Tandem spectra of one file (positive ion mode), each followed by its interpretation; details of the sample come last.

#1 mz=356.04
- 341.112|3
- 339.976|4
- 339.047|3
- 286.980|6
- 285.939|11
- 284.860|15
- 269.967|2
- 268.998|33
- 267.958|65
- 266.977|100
Likely inorganic or metal-containing ion. (p = 0.65). RT 45.7 min.

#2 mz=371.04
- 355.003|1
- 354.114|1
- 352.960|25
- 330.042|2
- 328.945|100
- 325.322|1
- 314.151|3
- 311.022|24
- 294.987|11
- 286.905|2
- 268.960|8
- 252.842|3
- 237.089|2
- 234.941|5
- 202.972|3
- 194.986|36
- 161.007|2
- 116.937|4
Likely inorganic or metal-containing ion. (p = 0.65). RT 48.6 min.

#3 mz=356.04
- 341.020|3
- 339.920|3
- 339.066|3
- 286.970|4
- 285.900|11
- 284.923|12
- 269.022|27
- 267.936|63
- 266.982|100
Likely inorganic or metal-containing ion. (p = 0.65). RT 46.3 min.

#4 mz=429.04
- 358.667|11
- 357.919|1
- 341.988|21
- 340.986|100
Likely inorganic or metal-containing ion. (p = 0.65). RT 47.0 min.

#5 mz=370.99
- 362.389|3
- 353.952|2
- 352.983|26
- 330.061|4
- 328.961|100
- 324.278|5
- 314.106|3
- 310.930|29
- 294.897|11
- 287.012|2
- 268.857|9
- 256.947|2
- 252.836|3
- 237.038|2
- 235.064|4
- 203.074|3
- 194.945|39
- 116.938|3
Likely inorganic or metal-containing ion. (p = 0.65). RT 47.3 min.

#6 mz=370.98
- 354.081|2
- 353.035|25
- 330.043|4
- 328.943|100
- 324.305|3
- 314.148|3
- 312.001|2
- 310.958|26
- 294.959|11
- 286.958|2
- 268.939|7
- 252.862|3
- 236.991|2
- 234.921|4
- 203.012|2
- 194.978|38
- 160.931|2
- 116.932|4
Likely inorganic or metal-containing ion. (p = 0.65). RT 48.3 min.

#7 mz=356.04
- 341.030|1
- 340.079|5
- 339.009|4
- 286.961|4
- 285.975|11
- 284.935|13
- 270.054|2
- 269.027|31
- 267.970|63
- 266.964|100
Likely inorganic or metal-containing ion. (p = 0.65). RT 46.9 min.

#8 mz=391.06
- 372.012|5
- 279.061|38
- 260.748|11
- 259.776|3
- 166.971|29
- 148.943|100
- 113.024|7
Likely inorganic or metal-containing ion. (p = 0.65). RT 45.7 min.

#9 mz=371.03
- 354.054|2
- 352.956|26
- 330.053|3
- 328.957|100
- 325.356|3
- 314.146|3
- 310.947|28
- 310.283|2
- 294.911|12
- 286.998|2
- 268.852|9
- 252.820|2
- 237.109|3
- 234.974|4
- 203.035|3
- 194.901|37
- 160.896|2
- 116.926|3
Likely inorganic or metal-containing ion. (p = 0.65). RT 47.5 min.

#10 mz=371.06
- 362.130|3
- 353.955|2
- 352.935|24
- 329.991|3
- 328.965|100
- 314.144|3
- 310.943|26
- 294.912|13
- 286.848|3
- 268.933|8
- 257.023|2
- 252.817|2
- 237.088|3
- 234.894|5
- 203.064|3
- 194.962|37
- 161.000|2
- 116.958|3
Likely inorganic or metal-containing ion. (p = 0.65). RT 49.1 min.

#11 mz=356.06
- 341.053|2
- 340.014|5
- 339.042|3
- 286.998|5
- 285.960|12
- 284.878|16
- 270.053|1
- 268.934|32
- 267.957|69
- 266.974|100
Likely inorganic or metal-containing ion. (p = 0.65). RT 46.7 min.

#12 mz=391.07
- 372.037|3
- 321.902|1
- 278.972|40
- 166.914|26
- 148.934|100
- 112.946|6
Likely inorganic or metal-containing ion. (p = 0.65). RT 45.2 min.

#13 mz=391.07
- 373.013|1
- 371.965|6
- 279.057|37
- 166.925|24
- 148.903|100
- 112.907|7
Likely inorganic or metal-containing ion. (p = 0.65). RT 45.8 min.

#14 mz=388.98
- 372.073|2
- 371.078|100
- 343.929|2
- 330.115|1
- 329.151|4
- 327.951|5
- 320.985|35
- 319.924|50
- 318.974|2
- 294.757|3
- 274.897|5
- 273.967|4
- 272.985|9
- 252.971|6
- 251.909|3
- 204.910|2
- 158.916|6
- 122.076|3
Likely inorganic or metal-containing ion. (p = 0.65). RT 45.6 min.

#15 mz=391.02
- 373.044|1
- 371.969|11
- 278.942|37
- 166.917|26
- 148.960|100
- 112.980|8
Likely inorganic or metal-containing ion. (p = 0.65). RT 46.6 min.

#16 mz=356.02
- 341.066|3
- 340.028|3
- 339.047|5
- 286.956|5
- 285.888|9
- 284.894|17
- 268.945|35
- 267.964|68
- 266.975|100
Likely inorganic or metal-containing ion. (p = 0.65). RT 45.1 min.

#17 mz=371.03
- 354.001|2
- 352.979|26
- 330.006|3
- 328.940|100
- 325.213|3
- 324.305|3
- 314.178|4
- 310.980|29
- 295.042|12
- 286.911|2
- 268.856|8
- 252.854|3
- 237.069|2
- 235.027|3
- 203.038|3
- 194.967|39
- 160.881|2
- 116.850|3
Likely inorganic or metal-containing ion. (p = 0.65). RT 48.3 min.

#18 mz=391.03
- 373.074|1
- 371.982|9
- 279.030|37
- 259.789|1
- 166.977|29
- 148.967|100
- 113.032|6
Likely inorganic or metal-containing ion. (p = 0.65). RT 46.4 min.

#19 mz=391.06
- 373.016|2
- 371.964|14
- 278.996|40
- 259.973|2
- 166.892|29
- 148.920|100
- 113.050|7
Likely inorganic or metal-containing ion. (p = 0.65). RT 48.9 min.

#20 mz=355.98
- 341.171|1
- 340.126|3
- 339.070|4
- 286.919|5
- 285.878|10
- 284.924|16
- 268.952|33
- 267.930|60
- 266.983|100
Likely inorganic or metal-containing ion. (p = 0.65). RT 45.4 min.

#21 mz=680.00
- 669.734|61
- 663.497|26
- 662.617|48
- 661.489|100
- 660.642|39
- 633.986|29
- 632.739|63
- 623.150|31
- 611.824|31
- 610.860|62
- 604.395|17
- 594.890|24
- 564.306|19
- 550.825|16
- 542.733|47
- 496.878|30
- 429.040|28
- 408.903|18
Likely inorganic or metal-containing ion. (p = 0.65). RT 45.3 min.

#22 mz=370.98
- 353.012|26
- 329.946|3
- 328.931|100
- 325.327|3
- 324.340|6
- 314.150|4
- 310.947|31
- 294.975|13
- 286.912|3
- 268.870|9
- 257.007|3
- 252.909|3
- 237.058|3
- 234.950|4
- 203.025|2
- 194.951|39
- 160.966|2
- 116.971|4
Likely inorganic or metal-containing ion. (p = 0.65). RT 46.9 min.

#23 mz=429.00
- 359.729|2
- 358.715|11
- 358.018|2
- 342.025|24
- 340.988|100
Likely inorganic or metal-containing ion. (p = 0.65). RT 47.7 min.

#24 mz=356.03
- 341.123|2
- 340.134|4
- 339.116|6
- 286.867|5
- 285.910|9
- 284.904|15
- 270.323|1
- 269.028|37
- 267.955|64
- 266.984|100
Likely inorganic or metal-containing ion. (p = 0.65). RT 45.8 min.

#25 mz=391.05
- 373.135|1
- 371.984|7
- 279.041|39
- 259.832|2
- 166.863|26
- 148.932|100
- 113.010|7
Likely inorganic or metal-containing ion. (p = 0.65). RT 45.9 min.

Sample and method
Organism listed for the study: Uncultured marine microbial community
Mass spectrometer: LTQ
Method: positive ionization, LTQ
Extract: intact polar lipids
Setting: water column depth 140 m
Material: marine particulate organic matter
Title: Intact Polar Lipids from Marine Particulate Org Surface
